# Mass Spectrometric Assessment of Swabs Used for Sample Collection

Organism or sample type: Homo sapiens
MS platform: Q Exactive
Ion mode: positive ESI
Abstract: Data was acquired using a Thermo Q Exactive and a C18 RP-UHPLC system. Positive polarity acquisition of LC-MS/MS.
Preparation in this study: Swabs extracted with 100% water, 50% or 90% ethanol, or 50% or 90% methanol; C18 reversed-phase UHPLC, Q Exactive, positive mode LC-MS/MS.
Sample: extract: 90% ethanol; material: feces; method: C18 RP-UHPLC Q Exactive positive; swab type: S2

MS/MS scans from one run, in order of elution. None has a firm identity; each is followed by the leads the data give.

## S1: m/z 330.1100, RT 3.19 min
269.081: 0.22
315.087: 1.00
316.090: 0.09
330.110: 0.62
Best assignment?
Reads as metal adduct ion. Confidence 0.59.

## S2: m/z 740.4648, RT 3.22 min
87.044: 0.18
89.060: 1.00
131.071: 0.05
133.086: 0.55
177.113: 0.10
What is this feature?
Likely HO-PEG16-OH, OCCOCCOCCOCCOCCOCCOCCOCCOCCOCCOCCOCCOCCOCCOCCOCCO (C32H66O17, [M+NH4]+). Class: Organooxygen compounds. Confidence 0.84.
Ranked candidates for C32H66O17 [M+NH4]+: 0.84 HO-PEG16-OH, OCCOCCOCCOCCOCCOCCOCCOCCOCCOCCOCCOCCOCCOCCOCCOCCO; 0.16 something else
Assigned peaks: m/z 87.044 C4H7O2+; m/z 89.060 C4H9O2+ (piece *CCOCCO); m/z 131.071 C6H11O3+; m/z 133.086 C6H13O3+ (piece *CCOCCOCCO); m/z 177.113 C8H17O4+ (piece *CCOCCOCCOCCO)

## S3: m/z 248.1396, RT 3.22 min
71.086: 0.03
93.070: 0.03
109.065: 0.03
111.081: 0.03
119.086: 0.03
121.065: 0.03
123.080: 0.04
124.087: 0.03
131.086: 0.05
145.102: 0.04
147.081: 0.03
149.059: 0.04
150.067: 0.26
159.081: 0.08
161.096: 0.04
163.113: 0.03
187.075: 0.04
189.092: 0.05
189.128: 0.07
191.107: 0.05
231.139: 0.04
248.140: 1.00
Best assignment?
Tentatively 3,N4-4-Oxo-(2E)-nonenal-cytosine, CCCCCC(=O)Cc1cnc2cc[nH]c(=O)n12 (C13H17N3O2, [M+H]+). Confidence 0.51.
Ranked candidates for C13H17N3O2 [M+H]+: 0.51 3,N4-4-Oxo-(2E)-nonenal-cytosine, CCCCCC(=O)Cc1cnc2cc[nH]c(=O)n12; 0.04 2-ethyl-N-(2-oxo-1,3-dihydrobenzimidazol-5-yl)butanamide, CCC(CC)C(=O)Nc1ccc2[nH]c(=O)[nH]c2c1; 0.45 something else
Assigned peaks: m/z 71.086 C5H11+; m/z 93.070 C7H9+; m/z 109.065 C7H9O+; m/z 111.081 C7H11O+; m/z 119.086 C9H11+; m/z 121.065 C8H9O+; m/z 123.080 C8H11O+; m/z 124.087 C6H10N3+; m/z 131.086 C10H11+; m/z 145.102 C11H13+; m/z 147.081 C10H11O+; m/z 150.067 C7H8N3O+ (C6H10O lost); m/z 159.081 C11H11O+ (C2H7N3O lost); m/z 161.096 C11H13O+ (C2H5N3O lost); m/z 163.113 C11H15O+ (C2H3N3O lost); m/z 187.075 C12H11O2+ (CH7N3 lost); m/z 189.092 C12H13O2+ (CH5N3 lost); m/z 191.107 C12H15O2+ (CH3N3 lost); m/z 248.140 C13H18N3O2+ precursor

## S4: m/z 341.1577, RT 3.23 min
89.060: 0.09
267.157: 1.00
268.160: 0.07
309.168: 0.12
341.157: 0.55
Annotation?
Best ion formula, uncertain: C15H26NaO7+. Confidence 0.64.
Assigned peaks: m/z 89.060 C4H9O2+; m/z 267.157 C13H24NaO4+ (C2H2O3 lost); m/z 341.157 C15H26NaO7+ precursor

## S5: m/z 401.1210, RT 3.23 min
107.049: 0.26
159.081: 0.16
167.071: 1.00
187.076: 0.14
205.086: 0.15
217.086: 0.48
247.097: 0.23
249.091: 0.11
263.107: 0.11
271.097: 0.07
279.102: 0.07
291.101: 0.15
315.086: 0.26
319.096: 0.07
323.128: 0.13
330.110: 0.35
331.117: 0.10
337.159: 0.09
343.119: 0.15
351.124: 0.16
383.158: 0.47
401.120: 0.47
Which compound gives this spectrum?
Likely formula C19H22O8 ([M+Na]+, ion C19H22NaO8+). Confidence 0.79.
Assigned peaks: m/z 107.049 C7H7O+; m/z 159.081 C11H11O+; m/z 167.071 C9H11O3+; m/z 187.076 C12H11O2+; m/z 205.086 C12H13O3+; m/z 217.086 C13H13O3+; m/z 247.097 C14H15O4+; m/z 249.091 C17H13O2+; m/z 263.107 C18H15O2+; m/z 271.097 C16H15O4+; m/z 279.102 C18H15O3+; m/z 315.086 C17H15O6+ (C2H7NaO2 lost); m/z 330.110 C18H18O6+•; m/z 343.119 C19H19O6+ (H3NaO2 lost); m/z 401.120 C19H22NaO8+ precursor

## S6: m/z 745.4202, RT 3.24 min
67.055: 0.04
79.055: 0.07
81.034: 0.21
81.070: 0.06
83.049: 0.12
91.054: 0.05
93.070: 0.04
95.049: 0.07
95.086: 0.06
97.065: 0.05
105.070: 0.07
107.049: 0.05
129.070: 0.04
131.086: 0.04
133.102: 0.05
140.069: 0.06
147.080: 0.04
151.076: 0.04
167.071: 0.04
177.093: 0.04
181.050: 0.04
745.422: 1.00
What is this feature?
Likely HO-PEG16-OH, OCCOCCOCCOCCOCCOCCOCCOCCOCCOCCOCCOCCOCCOCCOCCOCCO (C32H66O17, [M+Na]+). Class: Organooxygen compounds. This ion alone may not settle the call. Confidence 0.78.
Assigned peaks: m/z 67.055 C5H7+; m/z 79.055 C6H7+; m/z 81.034 C5H5O+; m/z 81.070 C6H9+; m/z 83.049 C5H7O+; m/z 91.054 C7H7+; m/z 93.070 C7H9+; m/z 95.049 C6H7O+; m/z 95.086 C7H11+; m/z 97.065 C6H9O+; m/z 105.070 C8H9+; m/z 107.049 C7H7O+; m/z 129.070 C10H9+; m/z 131.086 C10H11+; m/z 133.102 C10H13+; m/z 151.076 C9H11O2+; m/z 167.071 C9H11O3+; m/z 181.050 C9H9O4+; m/z 745.422 C32H66NaO17+ precursor

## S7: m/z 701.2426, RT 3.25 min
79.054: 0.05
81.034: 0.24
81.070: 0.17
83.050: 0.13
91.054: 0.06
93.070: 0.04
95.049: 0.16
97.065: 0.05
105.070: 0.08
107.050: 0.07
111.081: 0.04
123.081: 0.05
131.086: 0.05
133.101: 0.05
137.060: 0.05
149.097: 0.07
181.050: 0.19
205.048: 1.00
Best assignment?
Fragments with one fitting formula: 149.097 C10H13O+, 137.060 C8H9O2+, 107.050 C7H7O+, 105.070 C8H9+, 95.049 C6H7O+, 91.054 C7H7+, 83.050 C5H7O+, 81.070 C6H9+, 81.034 C5H5O+. Ranked ion formulas (unconfirmed): C33H42NaO15+ (94% of fragment height). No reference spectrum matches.

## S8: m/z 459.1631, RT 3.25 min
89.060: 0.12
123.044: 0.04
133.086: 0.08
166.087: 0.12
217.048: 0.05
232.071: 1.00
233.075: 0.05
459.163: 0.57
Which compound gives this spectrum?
Tentatively COc1cc(C(O)C(CO)Oc2c(OC)cc(C=CCO)cc2OC)cc(OC)c1O (C22H28O9, [M+Na]+). Confidence 0.51.
Ranked candidates for C22H28O9 [M+Na]+: 0.51 COc1cc(C(O)C(CO)Oc2c(OC)cc(C=CCO)cc2OC)cc(OC)c1O; 0.49 something else
Assigned peaks: m/z 89.060 C4H9O2+; m/z 123.044 C7H7O2+; m/z 133.086 C6H13O3+; m/z 217.048 C10H10NaO4+; m/z 232.071 C11H13NaO4+•; m/z 459.163 C22H28NaO9+ precursor

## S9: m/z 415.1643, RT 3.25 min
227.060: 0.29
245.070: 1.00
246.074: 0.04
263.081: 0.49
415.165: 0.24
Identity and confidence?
Ranked ion formulas (unconfirmed): C16H33O8P2+ (100% of fragment height); C17H27N4O6S+ (96% of fragment height). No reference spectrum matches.

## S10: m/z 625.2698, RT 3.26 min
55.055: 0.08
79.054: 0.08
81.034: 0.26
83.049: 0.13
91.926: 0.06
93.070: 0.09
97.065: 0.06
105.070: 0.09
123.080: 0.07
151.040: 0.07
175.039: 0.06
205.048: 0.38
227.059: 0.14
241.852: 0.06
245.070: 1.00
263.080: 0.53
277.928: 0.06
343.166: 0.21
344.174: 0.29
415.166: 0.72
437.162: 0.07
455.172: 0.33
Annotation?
Fragments with one fitting formula: 105.070 C8H9+, 97.065 C6H9O+, 93.070 C7H9+, 83.049 C5H7O+, 81.034 C5H5O+, 79.054 C6H7+, 55.055 C4H7+. Formula: undetermined. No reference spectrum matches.

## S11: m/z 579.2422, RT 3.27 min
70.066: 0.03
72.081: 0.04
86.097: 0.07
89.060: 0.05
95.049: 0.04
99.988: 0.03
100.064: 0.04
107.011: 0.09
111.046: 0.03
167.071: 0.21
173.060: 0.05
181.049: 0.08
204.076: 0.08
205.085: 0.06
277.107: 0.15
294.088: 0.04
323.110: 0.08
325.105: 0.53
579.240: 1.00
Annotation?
Fragments with one fitting formula: 167.071 C9H11O3+, 95.049 C6H7O+, 89.060 C4H9O2+, 86.097 C5H12N+, 72.081 C4H10N+, 70.066 C4H8N+. Formula: undetermined. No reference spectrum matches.

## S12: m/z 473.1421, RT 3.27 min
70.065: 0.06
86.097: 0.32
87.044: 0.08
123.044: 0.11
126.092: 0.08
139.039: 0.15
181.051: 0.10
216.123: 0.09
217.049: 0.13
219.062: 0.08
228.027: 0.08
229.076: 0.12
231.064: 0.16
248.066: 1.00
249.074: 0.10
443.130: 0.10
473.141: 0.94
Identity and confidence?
Fragments with one fitting formula: 139.039 C7H7O3+, 126.092 C7H12NO+, 123.044 C7H7O2+, 87.044 C4H7O2+, 86.097 C5H12N+, 70.065 C4H8N+. Possible markers: 86.097 (leucine or isoleucine immonium). Formula: undetermined. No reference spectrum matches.

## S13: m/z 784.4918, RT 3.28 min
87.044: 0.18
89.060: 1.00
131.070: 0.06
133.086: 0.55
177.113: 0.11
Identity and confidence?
Likely HO-PEG17-OH, OCCOCCOCCOCCOCCOCCOCCOCCOCCOCCOCCOCCOCCOCCOCCOCCOCCO (C34H70O18, [M+NH4]+). Class: Organooxygen compounds. Confidence 0.87.
Ranked candidates for C34H70O18 [M+NH4]+: 0.87 HO-PEG17-OH, OCCOCCOCCOCCOCCOCCOCCOCCOCCOCCOCCOCCOCCOCCOCCOCCOCCO; 0.13 something else
Assigned peaks: m/z 87.044 C4H7O2+; m/z 89.060 C4H9O2+ (piece *CCOCCO); m/z 131.070 C6H11O3+; m/z 133.086 C6H13O3+ (piece *CCOCCOCCO); m/z 177.113 C8H17O4+ (piece *CCOCCOCCOCCO)

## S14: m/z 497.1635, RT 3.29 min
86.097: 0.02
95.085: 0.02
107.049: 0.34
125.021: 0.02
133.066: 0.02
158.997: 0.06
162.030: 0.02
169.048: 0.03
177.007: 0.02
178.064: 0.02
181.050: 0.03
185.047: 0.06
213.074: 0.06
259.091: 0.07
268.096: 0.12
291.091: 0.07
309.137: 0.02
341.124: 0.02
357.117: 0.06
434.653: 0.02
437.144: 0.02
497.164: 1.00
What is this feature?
Best ion formula, uncertain: C21H30NaO12+. This scan alone may not settle the call. Confidence 0.86.
Assigned peaks: m/z 95.085 C7H11+; m/z 107.049 C7H7O+; m/z 125.021 C4H6NaO3+; m/z 133.066 C9H9O+; m/z 169.048 C6H10NaO4+; m/z 181.050 C9H9O4+; m/z 213.074 C8H14NaO5+; m/z 341.124 C16H21O8+; m/z 437.144 C19H26NaO10+ (C2H4O2 lost); m/z 497.164 C21H30NaO12+ precursor

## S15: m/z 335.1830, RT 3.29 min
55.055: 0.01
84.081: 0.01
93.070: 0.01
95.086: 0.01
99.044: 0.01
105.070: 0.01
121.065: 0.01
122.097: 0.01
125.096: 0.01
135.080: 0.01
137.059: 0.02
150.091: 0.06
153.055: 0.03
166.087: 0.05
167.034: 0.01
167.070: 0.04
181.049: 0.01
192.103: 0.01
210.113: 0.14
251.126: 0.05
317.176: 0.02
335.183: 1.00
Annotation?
Best ion formula, uncertain: C17H28NaO5+. This scan alone may not settle the call.

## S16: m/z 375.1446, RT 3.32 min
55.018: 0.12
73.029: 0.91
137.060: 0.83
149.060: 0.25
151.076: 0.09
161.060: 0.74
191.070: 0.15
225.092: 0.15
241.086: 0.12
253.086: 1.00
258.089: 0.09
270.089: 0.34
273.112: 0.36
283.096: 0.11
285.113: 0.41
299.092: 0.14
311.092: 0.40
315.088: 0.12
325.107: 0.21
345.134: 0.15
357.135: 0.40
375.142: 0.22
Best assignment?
[M+H]+ of C20H22O7; a weak lead is COc1cc(C2Oc3c(OC)cc(C(=O)CCO)cc3C2CO)ccc1O or something close to it. Confidence 0.51.
Ranked candidates for C20H22O7 [M+H]+: 0.36 COc1cc(C2Oc3c(OC)cc(C(=O)CCO)cc3C2CO)ccc1O; 0.64 something else
Assigned peaks: m/z 55.018 C3H3O+; m/z 73.029 C3H5O2+; m/z 137.060 C8H9O2+; m/z 149.060 C9H9O2+; m/z 151.076 C9H11O2+; m/z 161.060 C10H9O2+; m/z 191.070 C11H11O3+; m/z 225.092 C15H13O2+; m/z 241.086 C15H13O3+; m/z 253.086 C16H13O3+; m/z 270.089 C16H14O4+•; m/z 273.112 C16H17O4+; m/z 283.096 C17H15O4+ (C3H8O3 lost); m/z 285.113 C17H17O4+ (C3H6O3 lost); m/z 299.092 C17H15O5+ (C3H8O2 lost); m/z 311.092 C18H15O5+ (C2H8O2 lost); m/z 315.088 C17H15O6+ (C3H8O lost); m/z 325.107 C19H17O5+ (CH6O2 lost); m/z 345.134 C19H21O6+ (CH2O lost); m/z 357.135 C20H21O6+ (H2O lost); m/z 375.142 C20H23O7+ precursor

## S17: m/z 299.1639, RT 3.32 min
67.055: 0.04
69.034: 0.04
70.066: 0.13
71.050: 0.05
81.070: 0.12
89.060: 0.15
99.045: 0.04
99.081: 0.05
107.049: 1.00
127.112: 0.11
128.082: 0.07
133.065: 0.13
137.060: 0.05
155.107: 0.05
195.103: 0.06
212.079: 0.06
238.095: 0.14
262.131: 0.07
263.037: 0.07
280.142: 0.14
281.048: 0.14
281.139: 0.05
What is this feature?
Fragments with one fitting formula: 155.107 C9H15O2+, 128.082 C5H10N3O+, 107.049 C7H7O+, 89.060 C4H9O2+, 81.070 C6H9+, 70.066 C4H8N+. Formula: undetermined. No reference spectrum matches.

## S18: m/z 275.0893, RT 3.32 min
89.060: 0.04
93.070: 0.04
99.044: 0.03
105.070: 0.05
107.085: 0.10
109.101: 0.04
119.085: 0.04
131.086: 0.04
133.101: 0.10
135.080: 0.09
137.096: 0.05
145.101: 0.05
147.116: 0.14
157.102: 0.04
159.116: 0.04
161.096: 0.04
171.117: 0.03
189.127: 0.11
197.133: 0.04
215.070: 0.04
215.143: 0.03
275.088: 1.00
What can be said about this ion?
Best ion formula, uncertain: C13H16NaO5+. Confidence 0.63.
Assigned peaks: m/z 89.060 C4H9O2+; m/z 93.070 C7H9+; m/z 99.044 C5H7O2+; m/z 105.070 C8H9+; m/z 107.085 C8H11+; m/z 109.101 C8H13+; m/z 119.085 C9H11+; m/z 131.086 C10H11+; m/z 133.101 C10H13+; m/z 135.080 C9H11O+; m/z 137.096 C9H13O+; m/z 145.101 C11H13+; m/z 147.116 C11H15+; m/z 157.102 C12H13+; m/z 161.096 C11H13O+; m/z 215.070 C13H11O3+ (H5NaO2 lost); m/z 275.088 C13H16NaO5+ precursor

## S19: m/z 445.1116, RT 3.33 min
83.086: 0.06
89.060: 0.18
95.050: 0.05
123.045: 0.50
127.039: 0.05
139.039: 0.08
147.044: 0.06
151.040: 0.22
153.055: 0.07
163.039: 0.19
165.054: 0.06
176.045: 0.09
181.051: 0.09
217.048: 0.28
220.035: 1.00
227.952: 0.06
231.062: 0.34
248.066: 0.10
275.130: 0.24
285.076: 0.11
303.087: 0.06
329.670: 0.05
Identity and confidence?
Fragments with one fitting formula: 153.055 C8H9O3+, 139.039 C7H7O3+, 127.039 C6H7O3+, 123.045 C7H7O2+, 89.060 C4H9O2+, 83.086 C6H11+. Possible markers: 89.060 (polyethylene glycol unit). Ranked ion formulas (unconfirmed): C16H22N4O9P+ (100% of fragment height). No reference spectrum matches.

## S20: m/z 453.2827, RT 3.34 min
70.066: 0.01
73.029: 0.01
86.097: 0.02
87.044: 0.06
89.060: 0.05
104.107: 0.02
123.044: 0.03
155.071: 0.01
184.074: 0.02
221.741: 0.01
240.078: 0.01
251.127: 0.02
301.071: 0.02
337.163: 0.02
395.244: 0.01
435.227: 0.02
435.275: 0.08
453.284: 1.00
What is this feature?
Fragments with one fitting formula: 155.071 C8H11O3+, 104.107 C5H14NO+, 89.060 C4H9O2+, 87.044 C4H7O2+, 86.097 C5H12N+, 73.029 C3H5O2+, 70.066 C4H8N+. Possible markers: 104.107 (choline), 89.060 (polyethylene glycol unit), 70.066 (proline immonium). Formula: undetermined. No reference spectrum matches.

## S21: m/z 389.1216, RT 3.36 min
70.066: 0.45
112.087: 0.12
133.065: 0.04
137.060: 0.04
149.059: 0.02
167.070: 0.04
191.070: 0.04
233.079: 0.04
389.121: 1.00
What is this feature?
Fragments with one fitting formula: 112.087 C5H10N3+, 70.066 C4H8N+. Possible markers: 70.066 (proline immonium). Formula: undetermined. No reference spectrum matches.

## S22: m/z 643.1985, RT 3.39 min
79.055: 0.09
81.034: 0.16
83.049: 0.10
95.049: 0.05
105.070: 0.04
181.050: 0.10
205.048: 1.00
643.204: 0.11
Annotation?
Best ion formula, uncertain: C30H36NaO14+. Confidence 0.51.
Assigned peaks: m/z 79.055 C6H7+; m/z 81.034 C5H5O+; m/z 83.049 C5H7O+; m/z 95.049 C6H7O+; m/z 105.070 C8H9+; m/z 181.050 C9H9O4+; m/z 205.048 C9H10NaO4+; m/z 643.204 C30H36NaO14+ precursor
